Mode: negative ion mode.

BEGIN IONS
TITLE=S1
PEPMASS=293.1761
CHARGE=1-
221.155 100 C14H21O2- loss of C3H4O2
220.147 70 C14H20O2-•
236.105 58 C13H16O4-•
222.159 17
188.939 17
237.111 12
192.114 5
END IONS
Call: [M-H]- of C17H26O4; a weak lead is CC(C)(C)C1=CC(O)(CCC(=O)O)C=C(C(C)(C)C)C1=O or something close to it. Confidence 0.51. It comes off at 825 s.
Ranked candidates for C17H26O4 [M-H]-: 34% CC(C)(C)C1=CC(O)(CCC(=O)O)C=C(C(C)(C)C)C1=O | 10% 2-(3,5-ditert-butyl-4-hydroxyphenoxy)propanoic acid, CC(Oc1cc(C(C)(C)C)c(O)c(C(C)(C)C)c1)C(=O)O | 56% not listed

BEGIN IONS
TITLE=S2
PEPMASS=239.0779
221.067 100 C8H13O7- loss of H2O
152.967 16
205.037 15
END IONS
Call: C8H15O8-; most likely C8H16O8 as [M-H]-. No structure assigned. This scan alone may not settle the call. Confidence 0.77. It comes off at 820 s.
Ranked candidates for C8H16O8 [M-H]-: 5% 3,4,5,6,7,8-hexahydroxyoctanoic acid, O=C(O)CC(O)C(O)C(O)C(O)C(O)CO | 5% cyclooctane-1,2,3,4,5,6,7,8-octol, OC1C(O)C(O)C(O)C(O)C(O)C(O)C1O | 3% 2,4,5,6,7,8-hexahydroxyoctanoic acid, O=C(O)C(O)CC(O)C(O)C(O)C(O)CO (in silico) | 87% not listed

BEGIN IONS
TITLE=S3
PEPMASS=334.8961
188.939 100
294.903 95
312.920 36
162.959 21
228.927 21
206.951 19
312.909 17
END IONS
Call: Reads as inorganic or metal-containing ion. Confidence 0.80. It comes off at 896 s.

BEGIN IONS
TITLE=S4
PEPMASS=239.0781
221.068 100 C8H13O7- loss of H2O
222.066 21
205.032 13
END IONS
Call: C8H15O8-; most likely C8H16O8 as [M-H]-. No structure assigned. This scan alone may not settle the call. Confidence 0.78. It comes off at 819 s.

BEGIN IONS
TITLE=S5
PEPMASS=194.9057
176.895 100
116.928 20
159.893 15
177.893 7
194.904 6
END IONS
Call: Reads as inorganic or metal-containing ion. Confidence 0.80. It comes off at 725 s.

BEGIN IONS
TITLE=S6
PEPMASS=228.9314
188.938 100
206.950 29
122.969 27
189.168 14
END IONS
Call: Reads as inorganic or metal-containing ion. This scan alone may not settle the call. Confidence 0.76. It comes off at 893 s.

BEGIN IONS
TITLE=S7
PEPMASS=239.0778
221.068 100 C8H13O7- loss of H2O
222.067 27
222.859 16
END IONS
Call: Ion formula probably C8H15O8-. Confidence 0.81. It comes off at 818 s.

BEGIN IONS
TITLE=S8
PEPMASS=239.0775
221.067 100 C8H13O7- loss of H2O
222.067 23
182.391 10
204.057 8
END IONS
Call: C8H15O8-; most likely C8H16O8 as [M-H]-. No structure assigned. This scan alone may not settle the call. Confidence 0.78. It comes off at 824 s.

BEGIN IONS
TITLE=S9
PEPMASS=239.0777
221.067 100 C8H13O7- loss of H2O
203.056 18 C8H11O6- loss of 2 H2O
222.067 11
223.044 8
END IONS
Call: C8H15O8-; most likely C8H16O8 as [M-H]-. No structure assigned. This scan alone may not settle the call. Confidence 0.77. It comes off at 822 s.
Ranked candidates for C8H16O8 [M-H]-: 5% 3,4,5,6,7,8-hexahydroxyoctanoic acid, O=C(O)CC(O)C(O)C(O)C(O)C(O)CO | 5% cyclooctane-1,2,3,4,5,6,7,8-octol, OC1C(O)C(O)C(O)C(O)C(O)C(O)C1O | 3% 2,4,5,6,7,8-hexahydroxyoctanoic acid, O=C(O)C(O)CC(O)C(O)C(O)C(O)CO (in silico) | 87% not listed

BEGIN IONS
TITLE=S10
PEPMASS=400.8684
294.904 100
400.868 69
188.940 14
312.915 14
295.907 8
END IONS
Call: Reads as inorganic or metal-containing ion. Confidence 0.80. It comes off at 724 s.

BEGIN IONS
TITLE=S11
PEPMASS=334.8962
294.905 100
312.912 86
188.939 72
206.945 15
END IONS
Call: Reads as inorganic or metal-containing ion. Confidence 0.80. It comes off at 725 s.

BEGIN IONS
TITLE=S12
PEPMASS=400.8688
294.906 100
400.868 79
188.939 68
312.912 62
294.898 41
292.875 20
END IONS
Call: Reads as inorganic or metal-containing ion. This scan alone may not settle the call. Confidence 0.78. It comes off at 898 s.

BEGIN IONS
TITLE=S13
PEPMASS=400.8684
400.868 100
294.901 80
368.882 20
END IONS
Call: Reads as inorganic or metal-containing ion. This scan alone may not settle the call. Confidence 0.78. It comes off at 897 s.

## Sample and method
Species: Asparagopsis taxiformis
Acquired on: Bruker timsTOF
Preparation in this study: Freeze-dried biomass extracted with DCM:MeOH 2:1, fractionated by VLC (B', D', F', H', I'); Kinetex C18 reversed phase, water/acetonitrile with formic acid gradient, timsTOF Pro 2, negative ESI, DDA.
Time: Fall
Sampling year: 2021
Material: gametophyte thalli
Run details: temp: 27
Project: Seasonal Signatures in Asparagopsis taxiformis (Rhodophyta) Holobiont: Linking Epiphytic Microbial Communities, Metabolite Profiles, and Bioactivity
